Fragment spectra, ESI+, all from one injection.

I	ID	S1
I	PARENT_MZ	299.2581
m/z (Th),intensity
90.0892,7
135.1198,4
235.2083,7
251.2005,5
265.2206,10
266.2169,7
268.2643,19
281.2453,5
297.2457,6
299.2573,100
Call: Tentative composition C18H35O3+. Retention 410 s.

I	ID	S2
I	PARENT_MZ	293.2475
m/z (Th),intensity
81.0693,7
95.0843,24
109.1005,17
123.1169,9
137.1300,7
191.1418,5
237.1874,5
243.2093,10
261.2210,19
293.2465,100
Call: Tentatively the lipid FA 18:3 methyl ester (C19H32O2, [M+H]+). Estimated probability 0.54. Retention 409 s.
Fragment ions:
  m/z 81.0693 C6H9+
  m/z 95.0843 C7H11+ (loss of C12H22O2)
  m/z 109.1005 C8H13+ (loss of C11H20O2)
  m/z 123.1169 C9H15+ (loss of C10H18O2)
  m/z 191.1418 C13H19O+ (loss of C6H14O)
  m/z 243.2093 C18H27+ (loss of CH6O2)
  m/z 261.2210 C18H29O+ (loss of CH4O)
  m/z 293.2465 precursor

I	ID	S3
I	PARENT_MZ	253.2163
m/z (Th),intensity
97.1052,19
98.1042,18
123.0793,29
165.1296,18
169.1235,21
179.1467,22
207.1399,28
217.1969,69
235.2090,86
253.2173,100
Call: Ion C16H29O2+, likely [M+H]+ of C16H28O2; structure open. Retention 412 s.

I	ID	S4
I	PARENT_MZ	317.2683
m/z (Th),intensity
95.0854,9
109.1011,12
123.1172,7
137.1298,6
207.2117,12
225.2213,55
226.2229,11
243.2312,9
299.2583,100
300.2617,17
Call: Probably MG 15:0, C18H36O4, as [M+H]+. Estimated probability 0.81. Retention 407 s.
Fragment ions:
  m/z 95.0854 C7H11+
  m/z 109.1011 C8H13+
  m/z 123.1172 C9H15+ (loss of C9H22O4)
  m/z 207.2117 C15H27+ (loss of C3H10O4)
  m/z 225.2213 C15H29O+ (loss of C3H8O3)
  m/z 243.2312 C15H31O2+ (loss of C3H6O2)
  m/z 299.2583 C18H35O3+ (loss of H2O)

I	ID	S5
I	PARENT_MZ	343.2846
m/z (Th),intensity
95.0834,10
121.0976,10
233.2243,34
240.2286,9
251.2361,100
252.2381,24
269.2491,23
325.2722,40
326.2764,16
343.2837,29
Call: Probably MG 17:1, C20H38O4, as [M+H]+. A better scan would help confirm this. Estimated probability 0.70. Retention 424 s.
Fragment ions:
  m/z 251.2361 C17H31O+ (loss of C3H8O3)
  m/z 269.2491 C17H33O2+ (loss of C3H6O2)
  m/z 325.2722 C20H37O3+ (loss of H2O)
  m/z 343.2837 precursor

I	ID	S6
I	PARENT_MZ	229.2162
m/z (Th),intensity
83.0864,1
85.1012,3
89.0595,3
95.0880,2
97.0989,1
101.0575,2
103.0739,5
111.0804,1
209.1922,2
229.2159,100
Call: The ion is C14H29O2+. A better scan would help confirm this. Retention 415 s.

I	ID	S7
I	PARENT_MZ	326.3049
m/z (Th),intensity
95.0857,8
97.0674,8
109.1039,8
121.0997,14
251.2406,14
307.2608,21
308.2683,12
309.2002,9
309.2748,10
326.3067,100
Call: Tentative composition C20H40NO2+. Retention 422 s.

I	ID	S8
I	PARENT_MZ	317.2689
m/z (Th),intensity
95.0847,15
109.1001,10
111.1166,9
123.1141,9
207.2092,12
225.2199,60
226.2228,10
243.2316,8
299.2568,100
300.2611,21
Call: Probably MG 15:0, C18H36O4, as [M+H]+. Estimated probability 0.81. Retention 408 s.
Fragment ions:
  m/z 95.0847 C7H11+
  m/z 109.1001 C8H13+
  m/z 111.1166 C8H15+
  m/z 207.2092 C15H27+ (loss of C3H10O4)
  m/z 225.2199 C15H29O+ (loss of C3H8O3)
  m/z 243.2316 C15H31O2+ (loss of C3H6O2)
  m/z 299.2568 C18H35O3+ (loss of H2O)

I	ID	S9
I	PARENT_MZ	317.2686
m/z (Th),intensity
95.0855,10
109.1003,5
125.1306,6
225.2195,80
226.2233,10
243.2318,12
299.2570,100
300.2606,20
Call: Probably MG 15:0, C18H36O4, as [M+H]+. Estimated probability 0.81. Retention 415 s.
Fragment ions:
  m/z 95.0855 C7H11+
  m/z 109.1003 C8H13+
  m/z 225.2195 C15H29O+ (loss of C3H8O3)
  m/z 243.2318 C15H31O2+ (loss of C3H6O2)
  m/z 299.2570 C18H35O3+ (loss of H2O)

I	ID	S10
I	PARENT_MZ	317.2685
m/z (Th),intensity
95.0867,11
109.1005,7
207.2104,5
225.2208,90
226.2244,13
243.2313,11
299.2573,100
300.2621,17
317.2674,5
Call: Probably MG 15:0, C18H36O4, as [M+H]+. Estimated probability 0.81. Retention 413 s.
Fragment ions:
  m/z 95.0867 C7H11+
  m/z 109.1005 C8H13+
  m/z 207.2104 C15H27+ (loss of C3H10O4)
  m/z 225.2208 C15H29O+ (loss of C3H8O3)
  m/z 243.2313 C15H31O2+ (loss of C3H6O2)
  m/z 299.2573 C18H35O3+ (loss of H2O)
  m/z 317.2674 precursor

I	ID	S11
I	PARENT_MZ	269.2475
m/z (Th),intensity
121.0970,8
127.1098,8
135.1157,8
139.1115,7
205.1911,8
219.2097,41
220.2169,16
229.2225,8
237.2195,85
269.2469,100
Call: Probably FA 16:1 methyl ester, C17H32O2, as [M+H]+. Estimated probability 0.75. Retention 405 s.
Fragment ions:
  m/z 135.1157 C10H15+ (loss of C7H18O2)
  m/z 139.1115 C9H15O+ (loss of C8H18O)
  m/z 219.2097 C16H27+ (loss of CH6O2)
  m/z 237.2195 C16H29O+ (loss of CH4O)
  m/z 269.2469 precursor

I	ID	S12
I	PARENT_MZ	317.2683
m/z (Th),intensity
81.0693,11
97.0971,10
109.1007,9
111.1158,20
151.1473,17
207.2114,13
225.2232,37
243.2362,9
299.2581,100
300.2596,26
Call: Probably MG 15:0, C18H36O4, as [M+H]+. Estimated probability 0.78. Retention 405 s.
Fragment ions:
  m/z 81.0693 C6H9+
  m/z 109.1007 C8H13+
  m/z 111.1158 C8H15+
  m/z 151.1473 C11H19+ (loss of C7H18O4)
  m/z 207.2114 C15H27+ (loss of C3H10O4)
  m/z 299.2581 C18H35O3+ (loss of H2O)

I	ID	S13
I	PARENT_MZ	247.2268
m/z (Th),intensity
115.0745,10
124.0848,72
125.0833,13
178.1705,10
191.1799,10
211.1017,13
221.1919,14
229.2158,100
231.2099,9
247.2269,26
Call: Tentative composition C14H31O3+. A better scan would help confirm this. Retention 417 s.

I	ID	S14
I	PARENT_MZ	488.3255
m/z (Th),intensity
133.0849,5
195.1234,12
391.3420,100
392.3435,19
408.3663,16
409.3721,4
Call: [M+NH4]+ of C22H46O8S; a weak lead is CCCCCCCCCCCCCCOCCOCCOCCOCCOS(=O)(=O)O or something close to it. Likely class: Organic sulfuric acids and derivatives. Estimated probability 0.63. Retention 409 s.
Possible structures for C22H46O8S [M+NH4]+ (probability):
  CCCCCCCCCCCCCCOCCOCCOCCOCCOS(=O)(=O)O (0.63)
  none of these (0.37)
Fragment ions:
  m/z 133.0849 C6H13O3+
  m/z 195.1234 C8H19O5+
  m/z 391.3420 C22H47O5+ (loss of H3NO3S)

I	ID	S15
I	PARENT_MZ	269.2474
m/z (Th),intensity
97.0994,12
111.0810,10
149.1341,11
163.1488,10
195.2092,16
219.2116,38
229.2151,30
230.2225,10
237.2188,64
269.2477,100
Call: The ion is C17H33O2+. Retention 408 s.

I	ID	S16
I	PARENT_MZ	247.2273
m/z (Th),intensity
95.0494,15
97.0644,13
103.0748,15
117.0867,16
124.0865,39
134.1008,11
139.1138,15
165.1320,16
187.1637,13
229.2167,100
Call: Tentative composition C14H31O3+. A better scan would help confirm this. Retention 420 s.

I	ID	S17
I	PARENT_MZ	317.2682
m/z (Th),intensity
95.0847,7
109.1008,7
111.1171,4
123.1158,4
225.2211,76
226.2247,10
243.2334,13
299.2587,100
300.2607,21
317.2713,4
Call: Probably MG 15:0, C18H36O4, as [M+H]+. Estimated probability 0.81. Retention 414 s.
Fragment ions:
  m/z 95.0847 C7H11+
  m/z 109.1008 C8H13+
  m/z 111.1171 C8H15+
  m/z 123.1158 C9H15+ (loss of C9H22O4)
  m/z 225.2211 C15H29O+ (loss of C3H8O3)
  m/z 243.2334 C15H31O2+ (loss of C3H6O2)
  m/z 299.2587 C18H35O3+ (loss of H2O)
  m/z 317.2713 precursor

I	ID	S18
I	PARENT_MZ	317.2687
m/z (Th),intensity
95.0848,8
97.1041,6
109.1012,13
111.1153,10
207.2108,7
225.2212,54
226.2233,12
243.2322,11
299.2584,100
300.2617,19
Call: Probably MG 15:0, C18H36O4, as [M+H]+. Estimated probability 0.81. Retention 410 s.
Fragment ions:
  m/z 95.0848 C7H11+
  m/z 109.1012 C8H13+
  m/z 207.2108 C15H27+ (loss of C3H10O4)
  m/z 225.2212 C15H29O+ (loss of C3H8O3)
  m/z 243.2322 C15H31O2+ (loss of C3H6O2)
  m/z 299.2584 C18H35O3+ (loss of H2O)

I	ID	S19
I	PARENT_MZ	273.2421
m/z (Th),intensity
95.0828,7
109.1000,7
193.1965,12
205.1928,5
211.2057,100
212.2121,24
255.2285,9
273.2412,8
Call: The ion is C16H33O3+. A better scan would help confirm this. Estimated probability 0.93. Retention 425 s.
Possible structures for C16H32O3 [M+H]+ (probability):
  hydroxyhexadecanoate, CCCCCCCCCCCCCCC(O)C(=O)O (0.22)
  10-(1,3-dioxolan-2-yl)-4-ethyl-8-methyldecan-1-ol, CCC(CCCO)CCCC(C)CCC1OCCO1 (0.06)
  Jalapinolic acid, CCCCCC(O)CCCCCCCCCC(=O)O (0.04)
  none of these (0.68)
Fragment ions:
  m/z 109.1000 C8H13+ (loss of C8H20O3)
  m/z 193.1965 C14H25+ (loss of C2H8O3)
  m/z 211.2057 C14H27O+ (loss of C2H6O2)
  m/z 273.2412 precursor

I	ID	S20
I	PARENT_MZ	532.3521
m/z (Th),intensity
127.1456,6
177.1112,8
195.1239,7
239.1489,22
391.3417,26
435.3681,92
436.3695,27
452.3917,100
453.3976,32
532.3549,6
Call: Tentative composition C24H54NO9S+. Retention 412 s.

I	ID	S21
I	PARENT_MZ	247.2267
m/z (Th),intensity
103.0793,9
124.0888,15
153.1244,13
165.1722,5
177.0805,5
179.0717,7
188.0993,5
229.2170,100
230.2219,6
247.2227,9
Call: Tentative composition C14H31O3+. A better scan would help confirm this. Estimated probability 0.87. Retention 419 s.
Fragment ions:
  m/z 229.2170 C14H29O2+ (loss of H2O)

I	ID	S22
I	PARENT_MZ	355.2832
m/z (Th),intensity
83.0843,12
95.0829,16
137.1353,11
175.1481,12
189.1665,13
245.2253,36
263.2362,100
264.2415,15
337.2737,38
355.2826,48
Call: Probably MG 18:2, C21H38O4, as [M+H]+. Estimated probability 0.90. Retention 418 s.
Fragment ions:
  m/z 83.0843 C6H11+
  m/z 175.1481 C13H19+ (loss of C8H20O4)
  m/z 245.2253 C18H29+ (loss of C3H10O4)
  m/z 263.2362 C18H31O+ (loss of C3H8O3)
  m/z 337.2737 C21H37O3+ (loss of H2O)
  m/z 355.2826 precursor

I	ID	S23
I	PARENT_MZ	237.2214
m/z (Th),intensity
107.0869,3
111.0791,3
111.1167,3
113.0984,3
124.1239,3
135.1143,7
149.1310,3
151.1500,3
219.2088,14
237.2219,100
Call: The ion is C16H29O+. A better scan would help confirm this. Retention 406 s.

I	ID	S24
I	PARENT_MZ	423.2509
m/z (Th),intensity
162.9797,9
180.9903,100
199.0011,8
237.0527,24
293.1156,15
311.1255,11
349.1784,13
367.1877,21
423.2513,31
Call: Likely dibutyl 2-dibutoxyphosphorylbutanedioate, CCCCOC(=O)CC(C(=O)OCCCC)P(=O)(OCCCC)OCCCC (C20H39O7P, [M+H]+). Estimated probability 0.76. Retention 409 s.
Possible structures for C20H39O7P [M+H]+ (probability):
  dibutyl 2-dibutoxyphosphorylbutanedioate, CCCCOC(=O)CC(C(=O)OCCCC)P(=O)(OCCCC)OCCCC (0.76)
  none of these (0.24)
Fragment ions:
  m/z 162.9797 C4H4O5P+
  m/z 180.9903 C4H6O6P+
  m/z 237.0527 C8H14O6P+ (loss of C12H26O)
  m/z 293.1156 C12H22O6P+ (loss of C8H18O)
  m/z 311.1255 C12H24O7P+ (loss of C8H16)
  m/z 349.1784 C16H30O6P+ (loss of C4H10O)
  m/z 367.1877 C16H32O7P+ (loss of C4H8)
  m/z 423.2513 precursor

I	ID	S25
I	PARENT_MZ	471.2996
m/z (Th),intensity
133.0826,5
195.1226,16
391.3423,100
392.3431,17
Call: Likely CCCCCCCCCCCCCCOCCOCCOCCOCCOS(=O)(=O)O or a close isomer (C22H46O8S, [M+H]+). Likely class: Organic sulfuric acids and derivatives. Estimated probability 0.72. Retention 409 s.
Possible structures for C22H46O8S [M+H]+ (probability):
  CCCCCCCCCCCCCCOCCOCCOCCOCCOS(=O)(=O)O (0.72)
  none of these (0.28)
Fragment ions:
  m/z 195.1226 C8H19O5+
  m/z 391.3423 C22H47O5+ (loss of SO3)

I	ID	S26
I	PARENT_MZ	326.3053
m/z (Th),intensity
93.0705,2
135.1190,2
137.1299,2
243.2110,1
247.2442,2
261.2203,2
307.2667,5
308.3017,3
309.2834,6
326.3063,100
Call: The ion is C20H40NO2+. Retention 420 s.

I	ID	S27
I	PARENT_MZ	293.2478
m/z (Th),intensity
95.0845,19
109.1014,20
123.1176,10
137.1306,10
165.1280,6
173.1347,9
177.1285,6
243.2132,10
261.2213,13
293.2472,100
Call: Tentatively the lipid FA 18:3 methyl ester (C19H32O2, [M+H]+). Estimated probability 0.53. Retention 411 s.
Fragment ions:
  m/z 95.0845 C7H11+ (loss of C12H22O2)
  m/z 109.1014 C8H13+ (loss of C11H20O2)
  m/z 123.1176 C9H15+ (loss of C10H18O2)
  m/z 165.1280 C11H17O+ (loss of C8H16O)
  m/z 177.1285 C12H17O+ (loss of C7H16O)
  m/z 261.2213 C18H29O+ (loss of CH4O)
  m/z 293.2472 precursor

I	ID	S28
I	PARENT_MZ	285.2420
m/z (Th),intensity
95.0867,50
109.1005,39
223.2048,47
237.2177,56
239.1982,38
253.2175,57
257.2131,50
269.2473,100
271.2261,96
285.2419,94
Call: The ion is C17H33O3+. Retention 415 s.

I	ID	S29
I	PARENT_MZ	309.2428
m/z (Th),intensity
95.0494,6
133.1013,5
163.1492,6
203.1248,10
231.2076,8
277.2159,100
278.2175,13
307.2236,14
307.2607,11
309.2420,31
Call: Tentatively the lipid FA 18:3;O methyl ester (C19H32O3, [M+H]+). Estimated probability 0.66. Retention 424 s.
Fragment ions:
  m/z 95.0494 C6H7O+
  m/z 133.1013 C10H13+ (loss of C9H20O3)
  m/z 163.1492 C12H19+ (loss of C7H14O3)
  m/z 277.2159 C18H29O2+ (loss of CH4O)
  m/z 309.2420 precursor

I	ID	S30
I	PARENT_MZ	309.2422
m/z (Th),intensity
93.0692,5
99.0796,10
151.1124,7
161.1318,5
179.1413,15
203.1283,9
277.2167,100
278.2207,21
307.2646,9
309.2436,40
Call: Tentatively the lipid FA 18:3;O methyl ester (C19H32O3, [M+H]+). Estimated probability 0.67. Retention 421 s.
Fragment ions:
  m/z 93.0692 C7H9+
  m/z 99.0796 C6H11O+
  m/z 151.1124 C10H15O+ (loss of C9H18O2)
  m/z 161.1318 C12H17+ (loss of C7H16O3)
  m/z 277.2167 C18H29O2+ (loss of CH4O)
  m/z 309.2436 precursor

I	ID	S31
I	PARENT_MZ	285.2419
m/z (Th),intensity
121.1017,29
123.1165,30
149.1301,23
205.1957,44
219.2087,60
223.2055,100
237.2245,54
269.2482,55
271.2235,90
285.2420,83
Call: The ion is C17H33O3+. Retention 417 s.

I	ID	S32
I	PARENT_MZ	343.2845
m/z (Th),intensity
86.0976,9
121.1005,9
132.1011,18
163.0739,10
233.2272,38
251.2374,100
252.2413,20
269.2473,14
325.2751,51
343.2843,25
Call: Tentatively the lipid MG 17:1 (C20H38O4, [M+H]+). A better scan would help confirm this. Estimated probability 0.54. Retention 421 s.
Fragment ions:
  m/z 121.1005 C9H13+
  m/z 233.2272 C17H29+ (loss of C3H10O4)
  m/z 251.2374 C17H31O+ (loss of C3H8O3)
  m/z 269.2473 C17H33O2+ (loss of C3H6O2)
  m/z 325.2751 C20H37O3+ (loss of H2O)
  m/z 343.2843 precursor

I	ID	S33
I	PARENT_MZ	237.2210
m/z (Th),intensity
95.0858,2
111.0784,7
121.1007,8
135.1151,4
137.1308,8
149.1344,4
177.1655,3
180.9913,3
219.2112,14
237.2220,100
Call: The ion is C16H29O+. Possibly formed in the source. Retention 408 s.

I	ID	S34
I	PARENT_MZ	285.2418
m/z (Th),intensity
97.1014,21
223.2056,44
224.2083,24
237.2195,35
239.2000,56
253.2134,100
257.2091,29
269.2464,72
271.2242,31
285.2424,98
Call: The ion is C17H33O3+. Retention 413 s.

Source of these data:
Species: Homo sapiens
Acquired on: maXis
Study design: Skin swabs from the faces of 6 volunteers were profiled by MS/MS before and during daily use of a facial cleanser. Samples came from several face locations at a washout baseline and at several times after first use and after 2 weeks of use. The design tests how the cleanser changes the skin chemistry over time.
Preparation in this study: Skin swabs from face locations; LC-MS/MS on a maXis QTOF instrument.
Treatment: Colgate facial cleanser
Time: day 1, 4 hours after first use
Material: facial skin swab
Dataset: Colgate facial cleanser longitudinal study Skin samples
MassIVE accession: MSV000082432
